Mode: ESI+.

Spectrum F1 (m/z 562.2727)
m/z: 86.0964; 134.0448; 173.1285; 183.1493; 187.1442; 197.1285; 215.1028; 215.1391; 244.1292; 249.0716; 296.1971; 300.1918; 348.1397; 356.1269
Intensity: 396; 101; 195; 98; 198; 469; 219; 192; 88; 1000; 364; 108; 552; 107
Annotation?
Likely formula C23H39N5O11 ([M+H]+, ion C23H40N5O11+). A better scan would help confirm this. tR 2.4 min.
Peak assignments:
m/z 356.1269 C20H20O6+•
m/z 348.1397 C13H22N3O8+
m/z 300.1918 C14H26N3O4+
m/z 296.1971 C15H26N3O3+
m/z 249.0716 C8H13N2O7+
m/z 244.1292 C10H18N3O4+
m/z 215.1391 C10H19N2O3+
m/z 215.1028 C9H15N2O4+
m/z 197.1285 C10H17N2O2+
m/z 187.1442 C9H19N2O2+
m/z 183.1493 C10H19N2O+
m/z 173.1285 C8H17N2O2+
m/z 134.0448 C4H8NO4+
m/z 86.0964 C5H12N+

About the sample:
Organism: Escherichia coli
MS platform: Orbitrap ID-X
Preparation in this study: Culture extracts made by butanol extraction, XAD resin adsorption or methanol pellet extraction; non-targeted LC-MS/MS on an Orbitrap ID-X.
Run details: extract: XAD resin; method: Orbitrap ID-X LC-MS/MS; medium: LB
Data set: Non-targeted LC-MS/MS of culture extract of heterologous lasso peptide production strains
